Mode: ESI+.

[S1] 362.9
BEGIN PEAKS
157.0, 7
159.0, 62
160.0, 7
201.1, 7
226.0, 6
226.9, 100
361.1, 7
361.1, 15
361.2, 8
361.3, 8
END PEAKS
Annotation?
Likely inorganic or metal-containing ion. Confidence 0.80. Retention time: 696 s.

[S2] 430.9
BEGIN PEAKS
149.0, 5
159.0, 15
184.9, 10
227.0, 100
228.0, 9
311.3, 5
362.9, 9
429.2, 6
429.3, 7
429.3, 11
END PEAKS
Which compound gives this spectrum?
Likely inorganic or metal-containing ion. Confidence 0.80. Retention time: 651 s.

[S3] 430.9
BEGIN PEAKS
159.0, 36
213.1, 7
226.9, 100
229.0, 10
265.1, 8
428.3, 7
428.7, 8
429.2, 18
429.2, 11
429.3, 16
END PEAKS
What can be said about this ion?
Likely inorganic or metal-containing ion. A better scan would help confirm this. Confidence 0.60. Retention time: 716 s.

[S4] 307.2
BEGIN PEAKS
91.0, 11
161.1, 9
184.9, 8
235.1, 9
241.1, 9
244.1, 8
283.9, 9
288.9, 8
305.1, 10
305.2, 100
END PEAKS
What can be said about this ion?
Tentative composition C19H31OS+. A better scan would help confirm this. Retention time: 569 s.

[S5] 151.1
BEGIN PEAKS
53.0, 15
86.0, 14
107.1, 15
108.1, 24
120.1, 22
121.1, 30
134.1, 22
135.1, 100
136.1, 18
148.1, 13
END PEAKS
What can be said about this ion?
Tentative composition C9H15N2+. A better scan would help confirm this. Retention time: 684 s.

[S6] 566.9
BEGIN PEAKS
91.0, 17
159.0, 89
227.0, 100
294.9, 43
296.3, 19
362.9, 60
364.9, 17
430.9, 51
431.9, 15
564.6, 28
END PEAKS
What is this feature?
Likely inorganic or metal-containing ion. A better scan would help confirm this. Confidence 0.62. Retention time: 676 s.

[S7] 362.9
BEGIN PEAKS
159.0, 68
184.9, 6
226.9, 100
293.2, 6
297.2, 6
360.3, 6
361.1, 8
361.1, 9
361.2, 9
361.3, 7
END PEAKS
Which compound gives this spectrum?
Likely inorganic or metal-containing ion. Confidence 0.80. Retention time: 664 s.

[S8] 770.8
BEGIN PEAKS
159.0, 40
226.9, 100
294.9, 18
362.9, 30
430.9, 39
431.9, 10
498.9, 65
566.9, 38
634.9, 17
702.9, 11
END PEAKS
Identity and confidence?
Probably not a sample metabolite as such: salt cluster ion, C9H11O22PNa10K+. Confidence 0.65. Retention time: 749 s.

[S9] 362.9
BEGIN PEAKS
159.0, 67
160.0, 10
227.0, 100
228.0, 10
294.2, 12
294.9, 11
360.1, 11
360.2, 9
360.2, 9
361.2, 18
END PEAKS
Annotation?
Likely inorganic or metal-containing ion. Confidence 0.80. Retention time: 729 s.

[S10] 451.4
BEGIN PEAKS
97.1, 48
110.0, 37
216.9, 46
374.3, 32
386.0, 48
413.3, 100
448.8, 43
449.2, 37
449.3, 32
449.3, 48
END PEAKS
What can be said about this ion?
Tentative composition C29H48NaO2+. Another ion of the same compound would help confirm this. Retention time: 609 s.

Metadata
Organism: Cyanobacteria
Instrument: maXis
Preparation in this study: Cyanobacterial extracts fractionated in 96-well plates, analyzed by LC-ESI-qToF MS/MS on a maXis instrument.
Method: LC-ESI-qToF MS/MS, maXis
Project: Cyanobacteria
